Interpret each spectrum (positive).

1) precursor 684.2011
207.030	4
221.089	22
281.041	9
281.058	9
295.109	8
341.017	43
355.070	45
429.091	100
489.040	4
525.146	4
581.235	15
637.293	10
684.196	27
Reads as siloxane background ion. It comes off at 0.5 min.

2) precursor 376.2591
57.070	2	C4H9+ (*C(C)(C)C)
209.130	3
275.171	1
292.201	4	C16H26N3O2+ (*Nc1cc(NC(=O)C(C)(C)C)cc(NC(=O)C(C)(C)C)c1)
293.186	7	C16H25N2O3+
302.188	14	C17H24N3O2+
358.250	1	C21H32N3O2+
376.259	100	C21H34N3O3+ (precursor)
Likely CC(C)(C)C(=O)Nc1cc(NC(=O)C(C)(C)C)cc(NC(=O)C(C)(C)C)c1 (C21H33N3O3, [M+H]+). It comes off at 0.5 min.
Possible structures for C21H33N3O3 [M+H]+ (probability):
- CC(C)(C)C(=O)Nc1cc(NC(=O)C(C)(C)C)cc(NC(=O)C(C)(C)C)c1: 0.76
- none of these: 0.24

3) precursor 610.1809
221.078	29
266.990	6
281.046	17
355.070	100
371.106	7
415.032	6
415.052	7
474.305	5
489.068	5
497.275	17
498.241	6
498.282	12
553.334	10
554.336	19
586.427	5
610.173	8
Reads as siloxane background ion. This scan alone may not settle the call. It comes off at 0.5 min.

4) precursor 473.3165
305.132	9	C17H22O3P+
361.192	100	C21H30O3P+
417.251	25	C25H38O3P+
Best ion formula, uncertain: C29H46O3P+. Class: Benzene and substituted derivatives. It comes off at 0.5 min.
Possible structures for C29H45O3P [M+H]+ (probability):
- CC(C)(C)c1ccc(OP(C)(=O)Oc2ccc(C(C)(C)C)cc2C(C)(C)C)c(C(C)(C)C)c1: 0.30
- bis(2,4-ditert-butylphenyl) methyl phosphite, COP(Oc1ccc(C(C)(C)C)cc1C(C)(C)C)Oc1ccc(C(C)(C)C)cc1C(C)(C)C: 0.11
- Cc1cc(C(C)(C)C)c(OP(O)Oc2ccc(C(C)(C)C)cc2C(C)(C)C)c(C(C)(C)C)c1: 0.04
- Cc1cc(C(C)(C)C)cc(C(C)(C)C)c1OP(O)Oc1ccc(C(C)(C)C)cc1C(C)(C)C: 0.03
- none of these: 0.52

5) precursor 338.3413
41.038	13	C3H5+
43.053	17	C3H7+
55.054	37	C4H7+
57.068	57	C4H9+
67.052	23
69.069	100	C5H9+
71.086	39	C5H11+
72.080	7	C4H10N+
79.053	15	C6H7+
81.071	41	C6H9+
83.085	90	C6H11+
85.101	23	C6H13+
86.061	10	C4H8NO+
93.069	22	C7H9+
95.085	57	C7H11+
97.064	14	C6H9O+
97.100	58	C7H13+
100.075	24	C5H10NO+
107.086	25	C8H11+
109.101	32	C8H13+
111.081	21	C7H11O+
111.100	8
111.118	24	C8H15+
114.090	23	C6H12NO+
121.100	32	C9H13+
123.116	12	C9H15+
125.094	14
128.106	11	C7H14NO+
135.117	37	C10H15+
139.108	11
142.123	7	C8H16NO+
149.133	24	C11H17+
163.148	14	C12H19+
303.301	10
321.326	7
338.339	9	C22H44NO+ (precursor)
C22H44NO+; most likely C22H43NO as [M+H]+. No structure assigned. Class: Fatty Acyls. It comes off at 0.5 min.

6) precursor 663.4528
495.262	28	C30H40O4P+
551.326	100	C34H48O4P+
607.396	98
663.453	78	C42H64O4P+ (precursor)
Likely Tris(2,4-di-tert-butylphenyl)phosphate, CC(C)(C)c1ccc(OP(=O)(Oc2ccc(C(C)(C)C)cc2C(C)(C)C)Oc2ccc(C(C)(C)C)cc2C(C)(C)C)c(C(C)(C)C)c1 (C42H63O4P, [M+H]+). Class: Organic phosphoric acids and derivatives. It comes off at 0.5 min.
Possible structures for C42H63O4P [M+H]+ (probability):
- Tris(2,4-di-tert-butylphenyl)phosphate, CC(C)(C)c1ccc(OP(=O)(Oc2ccc(C(C)(C)C)cc2C(C)(C)C)Oc2ccc(C(C)(C)C)cc2C(C)(C)C)c(C(C)(C)C)c1: 0.78
- none of these: 0.22

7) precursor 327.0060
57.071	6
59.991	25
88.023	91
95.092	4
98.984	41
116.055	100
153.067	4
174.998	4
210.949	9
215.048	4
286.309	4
Best ion formula, uncertain: C9H19Cl3O4P+. The call may need more than this one scan. Much of the strong signal is not assigned to this ion. It comes off at 0.5 min.

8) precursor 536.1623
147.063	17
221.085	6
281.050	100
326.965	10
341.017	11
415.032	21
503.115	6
Reads as siloxane background ion. It comes off at 0.5 min.

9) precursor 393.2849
376.259	100	C21H34N3O3+
[M+NH4]+ of C21H33N3O3; best candidate, uncertain: CC(C)(C)C(=O)Nc1cc(NC(=O)C(C)(C)C)cc(NC(=O)C(C)(C)C)c1. It comes off at 0.5 min.
Possible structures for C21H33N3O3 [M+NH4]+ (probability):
- CC(C)(C)C(=O)Nc1cc(NC(=O)C(C)(C)C)cc(NC(=O)C(C)(C)C)c1: 0.60
- none of these: 0.40

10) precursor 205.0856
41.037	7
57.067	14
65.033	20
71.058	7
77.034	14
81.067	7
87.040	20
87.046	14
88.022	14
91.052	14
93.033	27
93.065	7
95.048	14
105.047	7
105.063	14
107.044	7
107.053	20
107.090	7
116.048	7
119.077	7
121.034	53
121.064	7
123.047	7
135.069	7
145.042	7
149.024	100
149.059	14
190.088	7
Composition C12H13O3+; not identified further. This scan alone may not settle the call. Much of the strong signal is not assigned to this ion. It comes off at 0.5 min.

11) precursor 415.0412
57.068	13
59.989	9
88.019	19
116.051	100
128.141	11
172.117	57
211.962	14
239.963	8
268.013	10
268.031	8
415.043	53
Mass differences fit C8H13NO5 to 211.962. Small ions: 57.068 C4H9+. It comes off at 0.5 min.

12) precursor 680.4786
551.323	19	C34H48O4P+
607.389	62	C38H56O4P+
663.453	100	C42H64O4P+
Likely Tris(2,4-di-tert-butylphenyl)phosphate, CC(C)(C)c1ccc(OP(=O)(Oc2ccc(C(C)(C)C)cc2C(C)(C)C)Oc2ccc(C(C)(C)C)cc2C(C)(C)C)c(C(C)(C)C)c1 (C42H63O4P, [M+NH4]+). Class: Organic phosphoric acids and derivatives. It comes off at 0.5 min.
Possible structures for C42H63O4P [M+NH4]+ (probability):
- Tris(2,4-di-tert-butylphenyl)phosphate, CC(C)(C)c1ccc(OP(=O)(Oc2ccc(C(C)(C)C)cc2C(C)(C)C)Oc2ccc(C(C)(C)C)cc2C(C)(C)C)c(C(C)(C)C)c1: 0.73
- tris(3,5-ditert-butylphenyl) phosphate, CC(C)(C)c1cc(OP(=O)(Oc2cc(C(C)(C)C)cc(C(C)(C)C)c2)Oc2cc(C(C)(C)C)cc(C(C)(C)C)c2)cc(C(C)(C)C)c1: 0.04
- none of these: 0.23

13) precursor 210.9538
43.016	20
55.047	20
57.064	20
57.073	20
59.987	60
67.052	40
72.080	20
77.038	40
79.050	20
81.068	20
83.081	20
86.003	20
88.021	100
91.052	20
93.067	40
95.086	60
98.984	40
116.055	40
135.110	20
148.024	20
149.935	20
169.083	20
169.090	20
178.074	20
No annotation. It comes off at 0.5 min.

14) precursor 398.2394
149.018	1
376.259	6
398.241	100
Best ion formula, uncertain: C21H33N3NaO3+. Another ion of the same compound would help confirm this. It comes off at 0.5 min.

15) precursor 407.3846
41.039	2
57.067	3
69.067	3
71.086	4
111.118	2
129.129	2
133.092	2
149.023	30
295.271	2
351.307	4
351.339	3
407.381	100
Small ions: 111.118 C8H15+, 71.086 C5H11+, 41.039 C3H5+. It comes off at 0.5 min.

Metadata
Species: Homo sapiens
Mass spectrometer: ABI Sciex 6600 TripleTOF
Genotype: wild type
Material: Cultured cells
Strain: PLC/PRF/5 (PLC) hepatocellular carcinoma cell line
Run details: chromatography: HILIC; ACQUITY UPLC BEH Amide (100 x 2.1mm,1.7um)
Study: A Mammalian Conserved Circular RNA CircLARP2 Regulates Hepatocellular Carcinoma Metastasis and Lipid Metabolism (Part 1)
